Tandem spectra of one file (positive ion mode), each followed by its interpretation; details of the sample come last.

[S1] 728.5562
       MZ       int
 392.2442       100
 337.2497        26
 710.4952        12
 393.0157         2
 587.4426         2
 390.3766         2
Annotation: Best ion formula, uncertain: C41H79NO7P+. This scan alone may not settle the call. Retention 21.9 min.

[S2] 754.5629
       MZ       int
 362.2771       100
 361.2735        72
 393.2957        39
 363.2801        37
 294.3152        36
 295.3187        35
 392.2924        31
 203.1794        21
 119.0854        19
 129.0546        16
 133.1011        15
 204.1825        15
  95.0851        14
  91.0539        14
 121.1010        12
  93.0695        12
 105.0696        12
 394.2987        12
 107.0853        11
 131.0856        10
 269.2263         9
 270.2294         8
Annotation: By mass alone: 133.1011 C10H13+, 131.0856 C10H11+, 129.0546 C6H9O3+, 121.1010 C9H13+, 119.0854 C9H11+, 107.0853 C8H11+, 105.0696 C8H9+, 95.0851 C7H11+, 93.0695 C7H9+, 91.0539 C7H7+. No formula scored well. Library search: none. Retention 21.7 min.

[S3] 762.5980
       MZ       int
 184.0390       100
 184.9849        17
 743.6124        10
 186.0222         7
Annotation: Probably PC 34:0, C42H84NO8P, as [M+H]+. (p = 0.82). Retention 21.8 min.
Annotated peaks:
m/z 184.0390 C11H6NO2+
m/z 184.9849 C3H6O7P+

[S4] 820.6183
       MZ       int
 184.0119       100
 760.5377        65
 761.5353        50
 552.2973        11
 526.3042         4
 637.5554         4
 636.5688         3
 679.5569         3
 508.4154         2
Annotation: A weak lead: PC 40:4, C48H88NO8P, [M+H-H2O]+. This scan alone may not settle the call. (p = 0.68). Retention 21.4 min.
Annotated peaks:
m/z 760.5377 C45H77O7P+•

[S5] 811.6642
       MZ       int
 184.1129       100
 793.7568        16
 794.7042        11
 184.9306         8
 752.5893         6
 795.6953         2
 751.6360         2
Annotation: Ion C47H92N2O6P+, likely [M+H]+ of C47H91N2O6P; structure open. This scan alone may not settle the call. (p = 0.77). Retention 21.9 min.

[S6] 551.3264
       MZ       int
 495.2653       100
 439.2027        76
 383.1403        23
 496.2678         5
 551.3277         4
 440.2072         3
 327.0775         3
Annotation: [M+H]+ of C34H47O4P; a weak lead is bis(2,4-ditert-butylphenyl) phenyl phosphate, CC(C)(C)c1ccc(OP(=O)(Oc2ccccc2)Oc2ccc(C(C)(C)C)cc2C(C)(C)C)c(C(C)(C)C)c1 or something close to it. Likely class: Organic phosphoric acids and derivatives. (p = 0.52). Retention 20.9 min.
Ranked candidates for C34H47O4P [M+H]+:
bis(2,4-ditert-butylphenyl) phenyl phosphate, CC(C)(C)c1ccc(OP(=O)(Oc2ccccc2)Oc2ccc(C(C)(C)C)cc2C(C)(C)C)c(C(C)(C)C)c1: 0.34
other: 0.66
Annotated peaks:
m/z 383.1403 C22H24O4P+
m/z 439.2027 C26H32O4P+
m/z 495.2653 C30H40O4P+ (C4H8 lost)
m/z 551.3277 precursor

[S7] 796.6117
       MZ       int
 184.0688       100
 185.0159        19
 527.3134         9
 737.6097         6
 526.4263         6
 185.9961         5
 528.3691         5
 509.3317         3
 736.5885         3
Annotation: Best ion formula, uncertain: C46H85NO7P+. What was isolated is the M+2 isotope of that ion. Retention 21.3 min.

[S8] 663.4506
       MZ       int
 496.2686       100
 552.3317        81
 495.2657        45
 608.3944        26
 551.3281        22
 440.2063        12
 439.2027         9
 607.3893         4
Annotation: [M+H]+ of C42H63O4P, probably Tris(2,4-di-tert-butylphenyl)phosphate, CC(C)(C)c1ccc(OP(=O)(Oc2ccc(C(C)(C)C)cc2C(C)(C)C)Oc2ccc(C(C)(C)C)cc2C(C)(C)C)c(C(C)(C)C)c1. Retention 21.0 min.

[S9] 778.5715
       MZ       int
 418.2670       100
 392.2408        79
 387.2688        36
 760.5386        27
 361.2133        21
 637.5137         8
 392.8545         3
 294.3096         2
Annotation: The ion is C45H81NO7P+. Likely class: Glycerophospholipids. This scan alone may not settle the call. (p = 0.94). Retention 21.7 min.
Annotated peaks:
m/z 361.2133 C18H34O5P+
m/z 387.2688 C28H35O+
m/z 637.5137 C35H74O7P+
m/z 760.5386 C45H77O7P+•

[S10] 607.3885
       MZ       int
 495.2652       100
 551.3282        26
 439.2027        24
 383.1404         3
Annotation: Ion C38H56O4P+, likely [M+H]+ of C38H55O4P; structure open. Likely class: Organic phosphoric acids and derivatives. (p = 0.88). Retention 21.0 min.
Ranked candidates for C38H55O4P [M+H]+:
CC(C)(C)c1ccc(OP(=O)(Oc2ccc(C(C)(C)C)cc2C(C)(C)C)Oc2ccc(C(C)(C)C)cc2C(C)(C)C)cc1 (in silico): 0.16
(2-tert-butylphenyl) bis(2,4-ditert-butylphenyl) phosphate, CC(C)(C)c1ccc(OP(=O)(Oc2ccccc2C(C)(C)C)Oc2ccc(C(C)(C)C)cc2C(C)(C)C)c(C(C)(C)C)c1: 0.04
other: 0.80
Annotated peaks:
m/z 439.2027 C26H32O4P+
m/z 495.2652 C30H40O4P+
m/z 551.3282 C34H48O4P+ (C4H8 lost)

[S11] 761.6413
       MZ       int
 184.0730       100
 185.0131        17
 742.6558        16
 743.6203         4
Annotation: Best ion formula, uncertain: C43H88N2O6P+. What was isolated is the M+2 isotope of that ion. (p = 0.51). Retention 21.9 min.

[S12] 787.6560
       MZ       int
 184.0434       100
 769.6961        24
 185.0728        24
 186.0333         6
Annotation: Best ion formula, uncertain: C45H90N2O6P+. What was isolated is the M+2 isotope of that ion. (p = 0.67). Retention 21.8 min.

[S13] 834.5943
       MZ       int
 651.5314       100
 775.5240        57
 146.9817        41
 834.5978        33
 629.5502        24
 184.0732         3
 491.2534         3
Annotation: Best ion formula, uncertain: C46H86NNaO8P+. Likely class: Glycerophospholipids. (p = 0.59). Retention 21.1 min.
Annotated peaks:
m/z 146.9817 C2H5NaO4P+
m/z 629.5502 C41H73O4+
m/z 775.5240 C43H77NaO8P+ (C3H9N lost)
m/z 834.5978 precursor

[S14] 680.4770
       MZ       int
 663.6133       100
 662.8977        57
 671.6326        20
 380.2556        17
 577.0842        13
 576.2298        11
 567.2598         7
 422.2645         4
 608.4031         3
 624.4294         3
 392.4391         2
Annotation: Best ion formula, uncertain: C42H67NO4P+. This ion alone may not settle the call. Some main peaks are unassigned, so the spectrum may be mixed. Retention 21.0 min.

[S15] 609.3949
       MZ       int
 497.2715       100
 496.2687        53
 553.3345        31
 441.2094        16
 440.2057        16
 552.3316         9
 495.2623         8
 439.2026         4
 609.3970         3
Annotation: Best ion formula, uncertain: C38H56O4P+. What was isolated is the M+2 isotope of that ion. Retention 21.0 min.

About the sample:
Organism: Homo sapiens
Material: plasma
Method: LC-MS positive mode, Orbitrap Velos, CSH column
Extract: modified Folch chloroform/methanol
Data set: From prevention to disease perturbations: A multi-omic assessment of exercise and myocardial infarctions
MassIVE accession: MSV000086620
